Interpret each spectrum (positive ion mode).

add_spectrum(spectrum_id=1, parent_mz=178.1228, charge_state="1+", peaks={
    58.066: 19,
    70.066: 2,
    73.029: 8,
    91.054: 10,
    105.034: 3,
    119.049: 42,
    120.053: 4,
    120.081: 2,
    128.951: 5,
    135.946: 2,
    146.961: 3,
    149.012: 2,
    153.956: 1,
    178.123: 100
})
[M]+ of C11H16NO; a weak lead is trimethyl(phenacyl)azanium, C[N+](C)(C)CC(=O)c1ccccc1 or something close to it. (p = 0.51). Retention time: 66 s.
Fragment ions: 178.123: precursor; 119.049: C8H7O+ (C3H9N lost); 105.034: C7H5O+ (C4H11N lost); 91.054: C7H7+ (C4H9NO lost); 58.066: C3H8N+
Possible structures for C11H16NO [M]+ (probability): trimethyl(phenacyl)azanium, C[N+](C)(C)CC(=O)c1ccccc1 0.44; other 0.56

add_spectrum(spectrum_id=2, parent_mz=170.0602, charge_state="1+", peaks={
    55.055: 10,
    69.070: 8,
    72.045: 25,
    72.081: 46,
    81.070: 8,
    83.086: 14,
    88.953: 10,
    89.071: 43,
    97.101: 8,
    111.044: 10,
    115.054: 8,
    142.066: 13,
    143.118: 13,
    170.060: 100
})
Ion formula probably C11H8NO+. This ion alone may not settle the call. Retention time: 63 s.

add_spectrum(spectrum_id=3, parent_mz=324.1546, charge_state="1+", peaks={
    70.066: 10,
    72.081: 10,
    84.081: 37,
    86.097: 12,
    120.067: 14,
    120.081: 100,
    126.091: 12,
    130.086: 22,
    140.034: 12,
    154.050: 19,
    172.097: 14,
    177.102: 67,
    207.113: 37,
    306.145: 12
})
C15H22N3O5+; most likely C15H21N3O5 as [M+H]+. No structure assigned. (p = 0.89). Retention time: 66 s.
Fragment ions: 306.145: C15H20N3O4+ (H2O lost); 207.113: C11H15N2O2+; 177.102: C10H13N2O+; 172.097: C8H14NO3+; 154.050: C7H8NO3+; 140.034: C6H6NO3+; 130.086: C6H12NO2+; 126.091: C7H12NO+; 86.097: C5H12N+; 84.081: C5H10N+; 72.081: C4H10N+; 70.066: C4H8N+
Possible structures for C15H21N3O5 [M+H]+ (probability): Gly-Phe-Thr, CC(O)C(NC(=O)C(Cc1ccccc1)NC(=O)CN)C(=O)O 0.25; Phe-Gly-Thr, CC(O)C(NC(=O)CNC(=O)C(N)Cc1ccccc1)C(=O)O 0.03; other 0.72

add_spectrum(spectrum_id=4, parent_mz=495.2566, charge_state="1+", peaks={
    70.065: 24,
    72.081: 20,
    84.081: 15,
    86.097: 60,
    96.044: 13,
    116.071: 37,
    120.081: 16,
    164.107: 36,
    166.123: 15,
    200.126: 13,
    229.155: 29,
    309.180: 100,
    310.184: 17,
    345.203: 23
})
Small ions: 116.071 C5H10NO2+, 86.097 C5H12N+, 84.081 C5H10N+, 72.081 C4H10N+, 70.065 C4H8N+. Retention time: 66 s.

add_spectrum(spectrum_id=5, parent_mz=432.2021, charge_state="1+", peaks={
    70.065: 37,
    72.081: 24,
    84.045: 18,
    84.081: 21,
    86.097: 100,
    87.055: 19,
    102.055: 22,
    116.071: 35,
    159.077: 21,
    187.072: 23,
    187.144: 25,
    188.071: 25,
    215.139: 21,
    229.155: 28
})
Small ions: 116.071 C5H10NO2+, 102.055 C4H8NO2+, 87.055 C3H7N2O+, 86.097 C5H12N+, 84.081 C5H10N+, 84.045 C4H6NO+, 72.081 C4H10N+, 70.065 C4H8N+. Retention time: 63 s.

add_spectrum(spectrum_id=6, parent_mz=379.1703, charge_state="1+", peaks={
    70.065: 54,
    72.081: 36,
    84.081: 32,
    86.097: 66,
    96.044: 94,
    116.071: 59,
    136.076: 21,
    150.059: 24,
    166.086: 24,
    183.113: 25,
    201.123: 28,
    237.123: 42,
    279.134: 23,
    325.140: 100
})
Formula candidates: C15H27N2O9+ (score 0.25, explains 92%). Neutral losses: 3 H2O to 325.140. Small ions: 116.071 C5H10NO2+, 86.097 C5H12N+, 84.081 C5H10N+, 72.081 C4H10N+, 70.065 C4H8N+. Retention time: 65 s.

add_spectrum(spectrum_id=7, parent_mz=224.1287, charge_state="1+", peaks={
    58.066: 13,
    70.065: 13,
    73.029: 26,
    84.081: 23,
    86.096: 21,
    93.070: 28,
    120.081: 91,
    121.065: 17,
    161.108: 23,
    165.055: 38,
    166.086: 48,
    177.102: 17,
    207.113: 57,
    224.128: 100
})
Ion formula C12H18NO3+; adduct and structure open. This scan alone may not settle the call. (p = 0.93). Retention time: 67 s.
Fragment ions: 224.128: precursor; 166.086: C9H12NO2+ (C3H6O lost); 165.055: C9H9O3+ (C3H9N lost); 121.065: C8H9O+; 93.070: C7H9+; 86.096: C5H12N+; 84.081: C5H10N+; 73.029: C3H5O2+; 70.065: C4H8N+; 58.066: C3H8N+

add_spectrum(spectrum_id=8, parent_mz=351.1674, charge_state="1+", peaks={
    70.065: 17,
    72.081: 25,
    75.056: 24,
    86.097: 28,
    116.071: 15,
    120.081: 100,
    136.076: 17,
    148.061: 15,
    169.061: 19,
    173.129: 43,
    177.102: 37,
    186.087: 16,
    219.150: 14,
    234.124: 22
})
[M+H]+ of C16H22N4O5; a weak lead is Gly-Gln-Phe, NCC(=O)NC(CCC(N)=O)C(=O)NC(Cc1ccccc1)C(=O)O or something close to it. Likely class: Carboxylic acids and derivatives. (p = 0.52). Retention time: 64 s.
Fragment ions: 234.124: C12H16N3O2+; 219.150: C13H19N2O+; 186.087: C7H12N3O3+; 177.102: C10H13N2O+; 173.129: C8H17N2O2+; 169.061: C7H9N2O3+; 148.061: C5H10NO4+; 136.076: C8H10NO+; 116.071: C5H10NO2+; 86.097: C5H12N+; 75.056: C2H7N2O+; 72.081: C4H10N+; 70.065: C4H8N+
Possible structures for C16H22N4O5 [M+H]+ (probability): Gly-Gln-Phe, NCC(=O)NC(CCC(N)=O)C(=O)NC(Cc1ccccc1)C(=O)O 0.41; Gly-Phe-Gln, NCC(=O)NC(Cc1ccccc1)C(=O)NC(CCC(N)=O)C(=O)O 0.04; other 0.55

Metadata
Species: Mus musculus
Acquired on: Q Exactive
Study design: Male C57BL/6N mice were exposed to five days of sleep disruption followed by recovery sleep, and fecal metabolomes were compared with control mice at baseline and at days 2 and 4 of recovery. The study asks whether sleep disruption changes the fecal metabolome and microbiome.
Method: C18 UHPLC, Q Exactive, positive mode
Strain: C57BL/6N
Material: feces
Project: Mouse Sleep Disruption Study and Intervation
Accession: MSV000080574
